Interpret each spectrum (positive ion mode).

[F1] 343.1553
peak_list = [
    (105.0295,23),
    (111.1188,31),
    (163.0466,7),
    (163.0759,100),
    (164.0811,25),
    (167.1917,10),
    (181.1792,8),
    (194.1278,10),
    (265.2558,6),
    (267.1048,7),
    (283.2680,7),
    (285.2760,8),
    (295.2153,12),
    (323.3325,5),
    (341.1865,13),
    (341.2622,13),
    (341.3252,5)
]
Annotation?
[M+H]+ of C20H22O5, probably Di(propylene glycol) dibenzoate, CC(COCC(C)OC(=O)c1ccccc1)OC(=O)c1ccccc1. Much of the strong signal is not assigned to this ion. RT = 8.0 min

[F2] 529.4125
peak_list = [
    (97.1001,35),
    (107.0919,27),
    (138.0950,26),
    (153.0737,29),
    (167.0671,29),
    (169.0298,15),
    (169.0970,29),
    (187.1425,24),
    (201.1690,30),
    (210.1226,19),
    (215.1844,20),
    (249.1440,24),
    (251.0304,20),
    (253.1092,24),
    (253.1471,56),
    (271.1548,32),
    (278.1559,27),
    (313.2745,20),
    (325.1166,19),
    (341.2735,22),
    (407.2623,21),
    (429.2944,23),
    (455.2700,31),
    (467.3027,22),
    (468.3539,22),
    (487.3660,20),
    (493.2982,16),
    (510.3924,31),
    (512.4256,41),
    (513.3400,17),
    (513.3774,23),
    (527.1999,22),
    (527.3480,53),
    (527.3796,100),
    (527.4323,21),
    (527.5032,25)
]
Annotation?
Mass differences fit C3H6 to 487.3660. Small ions: 97.1001 C7H13+. RT = 8.0 min

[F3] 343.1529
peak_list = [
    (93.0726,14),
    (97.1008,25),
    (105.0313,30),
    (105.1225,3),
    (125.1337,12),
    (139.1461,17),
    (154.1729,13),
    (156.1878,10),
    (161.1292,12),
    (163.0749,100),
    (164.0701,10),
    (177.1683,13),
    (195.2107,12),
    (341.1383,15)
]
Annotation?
[M+H]+ of C20H22O5, probably Di(propylene glycol) dibenzoate, CC(COCC(C)OC(=O)c1ccccc1)OC(=O)c1ccccc1. RT = 8.0 min.
Peak formulas, by exact mass: 97.1008 = C7H13+ | 125.1337 = C9H17+ | 163.0749 = C10H11O2+
Candidates for C20H22O5 [M+H]+, with the chance of each: Di(propylene glycol) dibenzoate, CC(COCC(C)OC(=O)c1ccccc1)OC(=O)c1ccccc1, p=74% | not listed, p=26%

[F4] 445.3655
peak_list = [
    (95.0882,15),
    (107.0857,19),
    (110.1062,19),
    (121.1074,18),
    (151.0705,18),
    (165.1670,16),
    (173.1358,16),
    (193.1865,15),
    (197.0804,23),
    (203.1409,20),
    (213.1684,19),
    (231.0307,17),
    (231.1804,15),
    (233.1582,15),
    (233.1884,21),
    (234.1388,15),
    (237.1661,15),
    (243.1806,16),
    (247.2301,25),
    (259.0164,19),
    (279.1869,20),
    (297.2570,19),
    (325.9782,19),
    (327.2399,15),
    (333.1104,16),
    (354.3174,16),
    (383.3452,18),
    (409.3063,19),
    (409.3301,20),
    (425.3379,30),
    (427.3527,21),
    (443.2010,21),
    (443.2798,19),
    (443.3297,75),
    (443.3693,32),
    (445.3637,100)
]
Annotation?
Ion formula probably C29H49O3+. Much of the strong signal is not assigned to this ion. RT = 8.0 min

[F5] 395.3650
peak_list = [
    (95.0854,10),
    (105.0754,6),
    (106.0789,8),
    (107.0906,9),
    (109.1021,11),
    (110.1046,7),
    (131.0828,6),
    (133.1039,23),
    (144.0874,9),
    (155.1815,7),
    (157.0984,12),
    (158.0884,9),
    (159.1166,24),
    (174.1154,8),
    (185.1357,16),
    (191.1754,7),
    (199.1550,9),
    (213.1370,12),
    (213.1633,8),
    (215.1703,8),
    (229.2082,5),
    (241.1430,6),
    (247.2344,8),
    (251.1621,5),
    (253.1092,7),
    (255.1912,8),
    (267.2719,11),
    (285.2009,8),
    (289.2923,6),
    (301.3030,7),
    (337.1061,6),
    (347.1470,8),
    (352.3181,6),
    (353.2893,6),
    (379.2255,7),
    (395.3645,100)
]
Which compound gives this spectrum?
Ion formula probably C29H47+. This spectrum alone may not be enough to confirm it. RT = 8.1 min

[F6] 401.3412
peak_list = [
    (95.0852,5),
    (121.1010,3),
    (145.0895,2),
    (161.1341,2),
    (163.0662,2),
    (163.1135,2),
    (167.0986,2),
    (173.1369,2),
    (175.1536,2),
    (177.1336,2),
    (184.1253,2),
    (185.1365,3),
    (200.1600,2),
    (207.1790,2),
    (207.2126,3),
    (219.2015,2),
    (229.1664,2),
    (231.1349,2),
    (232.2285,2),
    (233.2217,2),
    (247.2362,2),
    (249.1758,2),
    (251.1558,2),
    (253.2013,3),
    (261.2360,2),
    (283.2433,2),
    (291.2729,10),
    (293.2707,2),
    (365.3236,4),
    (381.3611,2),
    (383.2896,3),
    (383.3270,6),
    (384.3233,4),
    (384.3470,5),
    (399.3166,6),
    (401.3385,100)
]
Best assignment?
Ion formula probably C27H45O2+. RT = 8.1 min

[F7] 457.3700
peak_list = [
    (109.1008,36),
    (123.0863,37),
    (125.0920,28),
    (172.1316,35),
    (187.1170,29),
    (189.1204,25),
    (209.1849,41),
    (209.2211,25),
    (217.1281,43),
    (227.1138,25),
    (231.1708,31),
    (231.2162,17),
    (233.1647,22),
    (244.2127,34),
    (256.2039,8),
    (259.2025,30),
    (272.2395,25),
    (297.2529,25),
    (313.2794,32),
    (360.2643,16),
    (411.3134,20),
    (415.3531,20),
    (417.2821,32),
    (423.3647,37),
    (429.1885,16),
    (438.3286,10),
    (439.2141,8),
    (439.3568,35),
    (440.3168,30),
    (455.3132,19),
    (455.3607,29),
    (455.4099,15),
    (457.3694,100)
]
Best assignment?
Ion formula probably C30H49O3+. A better scan would help confirm this. Much of the strong signal is not assigned to this ion. RT = 8.2 min

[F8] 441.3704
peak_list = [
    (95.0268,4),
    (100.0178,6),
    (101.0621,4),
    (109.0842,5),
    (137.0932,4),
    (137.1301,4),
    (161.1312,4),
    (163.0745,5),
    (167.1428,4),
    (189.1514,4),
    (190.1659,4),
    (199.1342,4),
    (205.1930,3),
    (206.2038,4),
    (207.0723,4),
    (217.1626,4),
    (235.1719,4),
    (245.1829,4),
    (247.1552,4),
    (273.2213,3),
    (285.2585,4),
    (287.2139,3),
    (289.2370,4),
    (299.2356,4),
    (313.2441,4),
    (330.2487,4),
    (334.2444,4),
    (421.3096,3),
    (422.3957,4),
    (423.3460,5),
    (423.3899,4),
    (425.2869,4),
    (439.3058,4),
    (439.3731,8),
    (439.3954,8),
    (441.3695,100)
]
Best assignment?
Ion formula probably C30H49O2+. A better scan would help confirm this. RT = 8.2 min

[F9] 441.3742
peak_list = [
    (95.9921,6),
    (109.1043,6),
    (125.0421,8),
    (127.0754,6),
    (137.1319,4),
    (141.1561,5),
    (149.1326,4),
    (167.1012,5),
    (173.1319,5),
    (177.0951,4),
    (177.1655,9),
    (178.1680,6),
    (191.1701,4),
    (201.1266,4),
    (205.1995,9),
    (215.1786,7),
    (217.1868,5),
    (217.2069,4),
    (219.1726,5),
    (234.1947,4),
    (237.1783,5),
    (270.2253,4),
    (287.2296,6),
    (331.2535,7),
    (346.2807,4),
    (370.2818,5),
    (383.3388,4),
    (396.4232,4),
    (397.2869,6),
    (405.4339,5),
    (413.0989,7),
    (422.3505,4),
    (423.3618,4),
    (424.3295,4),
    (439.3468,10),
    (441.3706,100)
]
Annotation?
Ion formula probably C30H49O2+. A better scan would help confirm this. RT = 8.2 min

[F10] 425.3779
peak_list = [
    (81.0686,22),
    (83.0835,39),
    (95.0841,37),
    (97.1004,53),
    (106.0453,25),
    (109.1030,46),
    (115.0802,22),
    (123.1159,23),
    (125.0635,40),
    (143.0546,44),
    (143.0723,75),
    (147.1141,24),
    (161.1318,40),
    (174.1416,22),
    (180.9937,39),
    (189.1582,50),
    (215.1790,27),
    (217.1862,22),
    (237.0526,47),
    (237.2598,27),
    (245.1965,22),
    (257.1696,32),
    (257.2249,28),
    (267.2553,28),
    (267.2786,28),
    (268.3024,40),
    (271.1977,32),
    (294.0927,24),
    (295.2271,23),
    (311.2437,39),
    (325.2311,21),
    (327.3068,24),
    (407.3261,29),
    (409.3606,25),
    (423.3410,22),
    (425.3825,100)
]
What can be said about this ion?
Ion formula probably C30H49O+. Much of the strong signal is not assigned to this ion. RT = 8.2 min

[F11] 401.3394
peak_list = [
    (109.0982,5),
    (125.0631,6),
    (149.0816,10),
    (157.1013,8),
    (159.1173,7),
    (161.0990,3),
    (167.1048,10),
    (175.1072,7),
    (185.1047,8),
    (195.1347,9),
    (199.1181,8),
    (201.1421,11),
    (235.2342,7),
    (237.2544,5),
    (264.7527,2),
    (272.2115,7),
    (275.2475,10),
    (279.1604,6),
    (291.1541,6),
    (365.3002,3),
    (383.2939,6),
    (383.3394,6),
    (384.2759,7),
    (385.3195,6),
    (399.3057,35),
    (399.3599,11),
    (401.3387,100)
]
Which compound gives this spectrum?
Ion formula probably C27H45O2+. A better scan would help confirm this. RT = 8.2 min

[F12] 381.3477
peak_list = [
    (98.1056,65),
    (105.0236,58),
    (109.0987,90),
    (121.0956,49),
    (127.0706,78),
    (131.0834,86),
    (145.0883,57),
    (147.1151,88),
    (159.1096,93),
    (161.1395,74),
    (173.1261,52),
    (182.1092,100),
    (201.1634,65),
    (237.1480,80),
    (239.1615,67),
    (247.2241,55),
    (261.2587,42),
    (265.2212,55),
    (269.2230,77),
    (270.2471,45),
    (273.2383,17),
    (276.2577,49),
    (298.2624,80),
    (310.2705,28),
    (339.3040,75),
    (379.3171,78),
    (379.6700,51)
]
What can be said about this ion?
Mass differences fit C3H6 to 339.3040. Small ions: 161.1395 C6H17N4O+, 121.0956 C4H13N2O2+. RT = 8.3 min

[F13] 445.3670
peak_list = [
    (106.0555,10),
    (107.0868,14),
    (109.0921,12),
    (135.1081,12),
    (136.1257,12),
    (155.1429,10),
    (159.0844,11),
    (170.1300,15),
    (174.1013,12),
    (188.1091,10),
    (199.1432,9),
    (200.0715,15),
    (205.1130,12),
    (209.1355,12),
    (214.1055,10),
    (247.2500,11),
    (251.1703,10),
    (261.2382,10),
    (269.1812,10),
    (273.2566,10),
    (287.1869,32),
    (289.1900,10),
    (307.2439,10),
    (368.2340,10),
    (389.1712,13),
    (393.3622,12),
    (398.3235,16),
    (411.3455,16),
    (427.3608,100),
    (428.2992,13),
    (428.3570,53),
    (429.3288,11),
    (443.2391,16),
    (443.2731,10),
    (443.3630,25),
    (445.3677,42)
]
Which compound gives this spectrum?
Ion formula probably C29H49O3+. Much of the strong signal is not assigned to this ion. RT = 8.3 min

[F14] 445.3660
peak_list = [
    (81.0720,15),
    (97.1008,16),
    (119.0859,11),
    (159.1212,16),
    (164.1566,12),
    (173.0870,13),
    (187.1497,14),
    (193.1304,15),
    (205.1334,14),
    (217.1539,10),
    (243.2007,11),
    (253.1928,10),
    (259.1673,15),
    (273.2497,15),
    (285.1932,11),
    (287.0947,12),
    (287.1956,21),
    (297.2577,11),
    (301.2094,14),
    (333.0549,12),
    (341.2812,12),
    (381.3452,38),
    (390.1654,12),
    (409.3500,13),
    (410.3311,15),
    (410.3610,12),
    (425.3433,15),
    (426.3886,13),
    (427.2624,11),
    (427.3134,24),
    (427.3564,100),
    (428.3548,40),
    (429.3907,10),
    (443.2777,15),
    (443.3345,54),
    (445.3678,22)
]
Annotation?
Ion formula probably C29H49O3+. Much of the strong signal is not assigned to this ion. RT = 8.3 min

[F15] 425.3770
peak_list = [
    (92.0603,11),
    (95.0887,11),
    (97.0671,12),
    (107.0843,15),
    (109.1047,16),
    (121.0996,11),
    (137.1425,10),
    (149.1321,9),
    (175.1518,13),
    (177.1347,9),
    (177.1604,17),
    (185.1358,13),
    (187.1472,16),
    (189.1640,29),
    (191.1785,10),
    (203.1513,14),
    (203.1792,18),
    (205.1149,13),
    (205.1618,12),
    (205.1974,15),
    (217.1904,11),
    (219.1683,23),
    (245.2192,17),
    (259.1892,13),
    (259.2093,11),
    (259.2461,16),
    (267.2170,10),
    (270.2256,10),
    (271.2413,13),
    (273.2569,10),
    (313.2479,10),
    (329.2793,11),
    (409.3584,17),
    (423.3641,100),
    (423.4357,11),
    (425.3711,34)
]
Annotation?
Ion formula probably C30H49O+. RT = 8.3 min

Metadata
Species: Homo sapiens
MS platform: maXis
Study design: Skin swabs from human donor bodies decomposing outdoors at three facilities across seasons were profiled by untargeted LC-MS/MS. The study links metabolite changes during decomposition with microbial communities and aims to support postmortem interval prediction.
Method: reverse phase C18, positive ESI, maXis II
Treatment: decomposition of donor body outdoors
Material: skin swab
Extract: 80% methanol
Clinical group: deceased
Project: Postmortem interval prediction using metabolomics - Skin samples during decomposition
